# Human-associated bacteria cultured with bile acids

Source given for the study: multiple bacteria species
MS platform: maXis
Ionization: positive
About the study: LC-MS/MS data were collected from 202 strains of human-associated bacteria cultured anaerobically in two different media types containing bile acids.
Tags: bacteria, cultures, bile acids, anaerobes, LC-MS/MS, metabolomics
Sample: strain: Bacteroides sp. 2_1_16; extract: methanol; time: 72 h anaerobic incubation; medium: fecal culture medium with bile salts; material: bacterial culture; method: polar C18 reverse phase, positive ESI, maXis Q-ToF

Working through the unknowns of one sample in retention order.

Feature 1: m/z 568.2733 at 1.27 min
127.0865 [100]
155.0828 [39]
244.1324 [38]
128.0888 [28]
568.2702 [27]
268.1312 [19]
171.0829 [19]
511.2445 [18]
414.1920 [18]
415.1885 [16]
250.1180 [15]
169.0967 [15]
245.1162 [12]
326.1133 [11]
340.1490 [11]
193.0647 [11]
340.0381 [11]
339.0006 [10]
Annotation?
C24H38N7O9+; most likely C24H37N7O9 as [M+H]+. No structure assigned. A better scan would help confirm this. (p = 0.83).
Fragment ions: 127.0865: C6H11N2O+ | 169.0967: C8H13N2O2+ | 193.0647: C14H9O+ | 244.1324: C15H18NO2+ | 250.1180: C12H16N3O3+ | 268.1312: C13H14N7+ | 326.1133: C19H18O5+• | 340.0381: C10H8N6O8+• | 568.2702: precursor

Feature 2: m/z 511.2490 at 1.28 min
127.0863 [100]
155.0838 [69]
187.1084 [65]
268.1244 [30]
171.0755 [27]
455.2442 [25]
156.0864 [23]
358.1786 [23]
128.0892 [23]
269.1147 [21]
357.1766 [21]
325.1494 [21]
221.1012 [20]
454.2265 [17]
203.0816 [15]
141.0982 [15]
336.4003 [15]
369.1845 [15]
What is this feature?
Ion formula probably C22H35N6O8+. A better scan would help confirm this. (p = 0.64).
Fragment ions: 127.0863: C6H11N2O+ | 187.1084: C8H15N2O3+ | 203.0816: C11H11N2O2+ | 221.1012: C9H17O6+ | 268.1244: C7H18N5O6+ | 325.1494: C14H21N4O5+ | 357.1766: C15H25N4O6+
Candidates for C22H34N6O8 [M+H]+, with the chance of each: CC(NC(=O)C1CCCN1C(=O)CNC(=O)C1CC(O)CN1C(=O)C1CCCN1C(=O)CN)C(=O)O: 0.11 | something else: 0.89

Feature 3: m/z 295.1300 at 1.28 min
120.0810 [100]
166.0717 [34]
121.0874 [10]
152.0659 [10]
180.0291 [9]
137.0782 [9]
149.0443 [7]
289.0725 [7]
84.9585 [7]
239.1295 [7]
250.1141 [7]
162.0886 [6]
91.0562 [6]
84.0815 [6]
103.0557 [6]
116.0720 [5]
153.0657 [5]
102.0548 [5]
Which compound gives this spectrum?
Ion formula probably C14H19N2O5+. (p = 0.66).
Fragment ions: 84.0815: C5H10N+ | 102.0548: C4H8NO2+ | 120.0810: C8H10N+ | 149.0443: C5H9O5+ | 153.0657: C7H9N2O2+ | 166.0717: C5H12NO5+ | 180.0291: C8H6NO4+

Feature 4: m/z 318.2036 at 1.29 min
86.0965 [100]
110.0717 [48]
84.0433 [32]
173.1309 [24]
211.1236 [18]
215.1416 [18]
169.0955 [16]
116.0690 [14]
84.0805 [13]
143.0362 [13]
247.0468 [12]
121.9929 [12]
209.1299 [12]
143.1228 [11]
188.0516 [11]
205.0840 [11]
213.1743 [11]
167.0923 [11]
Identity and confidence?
C14H28N3O5+; most likely C14H27N3O5 as [M+H]+. No structure assigned. A better scan would help confirm this. (p = 0.71).
Fragment ions: 84.0805: C5H10N+ | 86.0965: C5H12N+ | 110.0717: C5H8N3+ | 143.0362: C9H5NO+• | 167.0923: C6H15O5+ | 215.1416: C13H17N3+•
Candidates for C14H27N3O5 [M+H]+, with the chance of each: Val-Leu-Ser, CC(C)CC(NC(=O)C(N)C(C)C)C(=O)NC(CO)C(=O)O: 0.12 | Leu-Ser-Val, CC(C)CC(N)C(=O)NC(CO)C(=O)NC(C(=O)O)C(C)C: 0.10 | Ser-Leu-Val, CC(C)CC(NC(=O)C(N)CO)C(=O)NC(C(=O)O)C(C)C: 0.06 | Ser-Ile-Val, CCC(C)C(NC(=O)C(N)CO)C(=O)NC(C(=O)O)C(C)C: 0.05 | Leu-Val-Ser, CC(C)CC(N)C(=O)NC(C(=O)NC(CO)C(=O)O)C(C)C: 0.05 | something else: 0.62

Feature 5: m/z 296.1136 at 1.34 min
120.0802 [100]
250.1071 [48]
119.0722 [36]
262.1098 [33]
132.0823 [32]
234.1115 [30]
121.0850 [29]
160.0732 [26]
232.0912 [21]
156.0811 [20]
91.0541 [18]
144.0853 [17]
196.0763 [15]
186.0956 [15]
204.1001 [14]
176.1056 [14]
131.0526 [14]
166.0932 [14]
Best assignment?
C14H18NO6+; most likely C14H17NO6 as [M+H]+. No structure assigned. (p = 0.77).
Fragment ions: 91.0541: C7H7+ | 119.0722: C8H9N+• | 120.0802: C8H10N+ | 156.0811: C11H10N+ | 196.0763: C13H10NO+ | 234.1115: C13H16NO3+ (CH2O3 lost) | 250.1071: C13H16NO4+ (CH2O2 lost)

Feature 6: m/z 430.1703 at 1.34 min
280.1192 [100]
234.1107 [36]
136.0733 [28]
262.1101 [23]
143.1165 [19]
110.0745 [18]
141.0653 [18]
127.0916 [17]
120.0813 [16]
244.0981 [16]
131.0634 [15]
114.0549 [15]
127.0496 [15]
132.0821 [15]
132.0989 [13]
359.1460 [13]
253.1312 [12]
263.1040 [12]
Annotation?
The ion is C19H28NO10+. A better scan would help confirm this.

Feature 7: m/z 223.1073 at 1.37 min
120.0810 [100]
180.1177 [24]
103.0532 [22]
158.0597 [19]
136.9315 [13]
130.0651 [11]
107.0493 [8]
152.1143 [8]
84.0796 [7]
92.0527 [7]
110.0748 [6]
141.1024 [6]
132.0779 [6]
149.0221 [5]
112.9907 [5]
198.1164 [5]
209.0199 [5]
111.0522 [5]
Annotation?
C11H15N2O3+; most likely C11H14N2O3 as [M+H]+. No structure assigned. (p = 0.80).
Fragment ions: 107.0493: C7H7O+ | 120.0810: C8H10N+ | 130.0651: C9H8N+ (C2H7NO3 lost) | 141.1024: C7H13N2O+ (C4H2O2 lost) | 158.0597: C10H8NO+ (CH7NO2 lost)

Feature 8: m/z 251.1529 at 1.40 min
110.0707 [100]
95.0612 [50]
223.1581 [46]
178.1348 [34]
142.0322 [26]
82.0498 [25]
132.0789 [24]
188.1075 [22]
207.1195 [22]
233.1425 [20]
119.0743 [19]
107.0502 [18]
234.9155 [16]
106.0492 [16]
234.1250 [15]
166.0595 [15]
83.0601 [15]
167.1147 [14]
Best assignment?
Neutral losses: H2O to 233.1425, CO to 223.1581. Small ions: 95.0612 C5H7N2+, 83.0601 C4H7N2+. No confident formula. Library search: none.

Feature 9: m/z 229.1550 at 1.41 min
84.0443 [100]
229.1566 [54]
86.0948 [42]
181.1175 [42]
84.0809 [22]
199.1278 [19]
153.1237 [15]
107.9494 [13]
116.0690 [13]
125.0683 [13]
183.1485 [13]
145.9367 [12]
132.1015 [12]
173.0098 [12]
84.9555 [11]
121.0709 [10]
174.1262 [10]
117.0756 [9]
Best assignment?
Neutral losses: CH2O2 to 183.1485. Small ions: 84.0809 C5H10N+, 84.0443 C4H6NO+. Often a marker: 84.0809 (lysine or pipecolate immonium), 84.0443 (glutamate or glutamine fragment); isomers are possible. No confident formula. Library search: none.

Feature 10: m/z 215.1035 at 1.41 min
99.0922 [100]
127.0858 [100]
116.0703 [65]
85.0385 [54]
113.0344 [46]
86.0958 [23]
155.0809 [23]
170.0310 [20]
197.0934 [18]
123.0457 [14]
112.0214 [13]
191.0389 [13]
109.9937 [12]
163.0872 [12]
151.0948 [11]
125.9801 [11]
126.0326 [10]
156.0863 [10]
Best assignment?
Ion formula probably C9H15N2O4+. (p = 0.67).
Fragment ions: 86.0958: C5H12N+ | 99.0922: C5H11N2+ | 113.0344: C4H5N2O2+ | 116.0703: C5H10NO2+ (C4H5NO2 lost) | 127.0858: C6H11N2O+ (C3H4O3 lost) | 155.0809: C7H11N2O2+ (C2H4O2 lost)

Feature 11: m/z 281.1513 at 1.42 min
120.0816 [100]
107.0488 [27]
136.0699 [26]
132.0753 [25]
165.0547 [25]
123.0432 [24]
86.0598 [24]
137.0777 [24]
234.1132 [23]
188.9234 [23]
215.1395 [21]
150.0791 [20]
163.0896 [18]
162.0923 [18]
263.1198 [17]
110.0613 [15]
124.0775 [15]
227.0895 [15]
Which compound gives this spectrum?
Ion formula probably C14H21N2O4+. A better scan would help confirm this.

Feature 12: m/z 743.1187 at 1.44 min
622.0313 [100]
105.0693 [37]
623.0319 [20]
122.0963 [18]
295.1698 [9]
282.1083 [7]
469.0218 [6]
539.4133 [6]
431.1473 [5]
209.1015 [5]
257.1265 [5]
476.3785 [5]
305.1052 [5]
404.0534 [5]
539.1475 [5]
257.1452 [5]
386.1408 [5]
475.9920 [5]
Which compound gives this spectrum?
Small ions: 122.0963 C8H12N+, 105.0693 C8H9+. No confident formula. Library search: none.

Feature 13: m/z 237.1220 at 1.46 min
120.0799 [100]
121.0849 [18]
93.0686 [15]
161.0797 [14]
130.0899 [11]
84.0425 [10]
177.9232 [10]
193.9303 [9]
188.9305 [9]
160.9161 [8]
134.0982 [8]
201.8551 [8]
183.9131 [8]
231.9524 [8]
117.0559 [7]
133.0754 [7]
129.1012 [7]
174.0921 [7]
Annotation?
C12H17N2O3+; most likely C12H16N2O3 as [M+H]+. No structure assigned. A better scan would help confirm this. (p = 0.79).
Fragment ions: 120.0799: C8H10N+ | 133.0754: C8H9N2+ | 174.0921: C11H12NO+ (CH5NO2 lost)

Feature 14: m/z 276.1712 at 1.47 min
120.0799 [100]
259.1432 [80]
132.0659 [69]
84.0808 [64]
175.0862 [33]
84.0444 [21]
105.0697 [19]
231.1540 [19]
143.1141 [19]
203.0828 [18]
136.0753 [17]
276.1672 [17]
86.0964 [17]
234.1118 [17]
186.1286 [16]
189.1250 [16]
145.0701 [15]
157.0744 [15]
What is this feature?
Ion formula probably C15H22N3O2+. (p = 0.56).
Fragment ions: 84.0444: C4H6NO+ | 84.0808: C5H10N+ | 86.0964: C5H12N+ | 105.0697: C8H9+ | 120.0799: C8H10N+ | 136.0753: C8H10NO+ | 175.0862: C10H11N2O+ | 186.1286: C13H16N+ (C2H6N2O2 lost) | 189.1250: C11H15N3+• | 259.1432: C15H19N2O2+ (NH3 lost)
Candidates, with the chance of each: 3-(4-aminobutyl)-6-benzylpiperazine-2,5-dione, NCCCCC1NC(=O)C(Cc2ccccc2)NC1=O as [M+H]+: 0.14 | Lysylphenylalanine, NCCCCC(N)C(=O)NC(Cc1ccccc1)C(=O)O as [M+H-H2O]+: 0.08 | something else: 0.78

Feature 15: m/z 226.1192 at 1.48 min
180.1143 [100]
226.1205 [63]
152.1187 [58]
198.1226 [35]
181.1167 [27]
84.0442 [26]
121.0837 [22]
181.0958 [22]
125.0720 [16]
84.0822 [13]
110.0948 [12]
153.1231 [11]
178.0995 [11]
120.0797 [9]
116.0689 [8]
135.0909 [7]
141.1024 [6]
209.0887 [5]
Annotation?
Neutral losses: CH2O2 to 180.1143, C2H2O3 to 152.1187. Small ions: 135.0909 C8H11N2+, 84.0442 C4H6NO+. Often a marker: 84.0442 (glutamate or glutamine fragment); isomers are possible. No confident formula. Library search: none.

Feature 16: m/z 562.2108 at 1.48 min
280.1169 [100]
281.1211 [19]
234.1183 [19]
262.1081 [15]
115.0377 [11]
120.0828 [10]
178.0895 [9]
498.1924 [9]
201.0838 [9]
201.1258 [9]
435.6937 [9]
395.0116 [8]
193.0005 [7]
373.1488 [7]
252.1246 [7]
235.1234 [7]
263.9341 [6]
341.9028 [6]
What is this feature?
Ion formula probably C24H36NO14+. A better scan would help confirm this. (p = 0.70).
Fragment ions: 252.1246: C13H18NO4+ | 262.1081: C14H16NO4+ | 280.1169: C14H18NO5+ | 373.1488: C17H25O9+

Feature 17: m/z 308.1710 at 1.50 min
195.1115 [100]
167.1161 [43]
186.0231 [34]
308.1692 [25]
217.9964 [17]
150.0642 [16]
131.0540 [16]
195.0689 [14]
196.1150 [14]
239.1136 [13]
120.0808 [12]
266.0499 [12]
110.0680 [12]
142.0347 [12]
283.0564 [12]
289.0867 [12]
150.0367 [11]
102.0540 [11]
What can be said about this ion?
No confident formula. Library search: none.

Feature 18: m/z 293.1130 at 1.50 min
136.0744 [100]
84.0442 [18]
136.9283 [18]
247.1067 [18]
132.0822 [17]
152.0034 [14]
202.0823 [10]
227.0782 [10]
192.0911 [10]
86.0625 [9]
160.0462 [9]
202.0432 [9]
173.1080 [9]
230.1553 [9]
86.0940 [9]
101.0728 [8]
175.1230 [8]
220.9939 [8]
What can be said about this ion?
Ion formula probably C14H17N2O5+.

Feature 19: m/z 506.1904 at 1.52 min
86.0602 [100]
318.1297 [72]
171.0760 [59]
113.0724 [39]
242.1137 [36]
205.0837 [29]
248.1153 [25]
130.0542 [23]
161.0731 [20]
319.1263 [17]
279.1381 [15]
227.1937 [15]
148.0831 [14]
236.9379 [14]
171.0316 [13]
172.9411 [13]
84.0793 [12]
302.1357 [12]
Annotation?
Small ions: 171.0760 C7H11N2O3+, 86.0602 C4H8NO+. No confident formula. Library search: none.

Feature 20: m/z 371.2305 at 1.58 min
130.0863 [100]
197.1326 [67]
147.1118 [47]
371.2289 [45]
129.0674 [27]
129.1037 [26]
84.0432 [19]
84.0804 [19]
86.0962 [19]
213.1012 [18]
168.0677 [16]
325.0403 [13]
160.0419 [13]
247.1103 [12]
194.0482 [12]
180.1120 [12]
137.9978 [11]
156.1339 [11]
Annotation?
The ion is C17H31N4O5+. A better scan would help confirm this. (p = 0.95).
Fragment ions: 84.0804: C5H10N+ | 86.0962: C5H12N+ | 130.0863: C6H12NO2+ | 168.0677: C11H8N2+• | 197.1326: C15H17+ | 371.2289: precursor

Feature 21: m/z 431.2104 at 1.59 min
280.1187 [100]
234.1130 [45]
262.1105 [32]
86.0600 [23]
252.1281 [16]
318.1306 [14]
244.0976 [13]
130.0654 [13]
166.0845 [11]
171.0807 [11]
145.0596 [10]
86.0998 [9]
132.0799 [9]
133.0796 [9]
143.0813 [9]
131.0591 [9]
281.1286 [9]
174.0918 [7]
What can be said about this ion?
Small ions: 143.0813 C6H11N2O2+, 130.0654 C9H8N+, 86.0600 C4H8NO+. No confident formula. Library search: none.

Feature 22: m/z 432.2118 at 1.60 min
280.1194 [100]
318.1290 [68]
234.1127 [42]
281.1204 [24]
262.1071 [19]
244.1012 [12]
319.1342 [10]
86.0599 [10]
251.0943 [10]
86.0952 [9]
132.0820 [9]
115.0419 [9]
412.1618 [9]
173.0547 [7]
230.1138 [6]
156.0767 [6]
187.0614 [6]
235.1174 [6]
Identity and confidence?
Small ions: 173.0547 C6H9N2O4+, 156.0767 C6H10N3O2+, 86.0599 C4H8NO+. No confident formula. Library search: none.

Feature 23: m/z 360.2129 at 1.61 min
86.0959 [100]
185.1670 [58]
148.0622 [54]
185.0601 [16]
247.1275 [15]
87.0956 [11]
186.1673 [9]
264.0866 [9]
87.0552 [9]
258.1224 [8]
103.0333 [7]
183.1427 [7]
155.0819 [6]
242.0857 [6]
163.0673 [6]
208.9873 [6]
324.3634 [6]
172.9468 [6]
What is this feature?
C16H30N3O6+; most likely C16H29N3O6 as [M+H]+. No structure assigned. (p = 0.77).
Fragment ions: 86.0959: C5H12N+ | 87.0552: C3H7N2O+ | 148.0622: C8H8N2O+• | 155.0819: C7H11N2O2+ | 185.0601: C12H9O2+ | 247.1275: C10H19N2O5+ | 258.1224: C14H16N3O2+
Candidates for C16H29N3O6 [M+H]+, with the chance of each: Ile-Val-Glu, CCC(C)C(N)C(=O)NC(C(=O)NC(CCC(=O)O)C(=O)O)C(C)C: 0.15 | Leu-Val-Glu, CC(C)CC(N)C(=O)NC(C(=O)NC(CCC(=O)O)C(=O)O)C(C)C: 0.12 | Val-Ile-Glu, CCC(C)C(NC(=O)C(N)C(C)C)C(=O)NC(CCC(=O)O)C(=O)O: 0.05 | Val-Leu-Glu, CC(C)CC(NC(=O)C(N)C(C)C)C(=O)NC(CCC(=O)O)C(=O)O: 0.05 | CCCC(NC(=O)C(N)C(C)CC)C(=O)NC(CCC(=O)O)C(=O)O (in silico): 0.03 | something else: 0.60

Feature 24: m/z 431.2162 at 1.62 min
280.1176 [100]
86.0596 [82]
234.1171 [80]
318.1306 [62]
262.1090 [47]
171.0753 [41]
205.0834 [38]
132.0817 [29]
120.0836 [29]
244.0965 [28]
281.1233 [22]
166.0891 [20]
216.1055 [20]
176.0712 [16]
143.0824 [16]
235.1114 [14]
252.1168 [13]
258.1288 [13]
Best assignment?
Small ions: 132.0817 C9H10N+, 86.0596 C4H8NO+. No confident formula. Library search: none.

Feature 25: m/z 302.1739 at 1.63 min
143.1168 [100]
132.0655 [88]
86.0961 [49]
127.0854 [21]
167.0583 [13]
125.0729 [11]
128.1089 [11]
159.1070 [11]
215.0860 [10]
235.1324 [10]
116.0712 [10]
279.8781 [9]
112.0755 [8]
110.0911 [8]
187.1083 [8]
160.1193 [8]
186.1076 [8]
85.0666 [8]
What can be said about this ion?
Small ions: 132.0655 C5H10NO3+, 116.0712 C5H10NO2+, 86.0961 C5H12N+. Often a marker: 86.0961 (leucine or isoleucine immonium); isomers are possible. No confident formula. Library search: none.
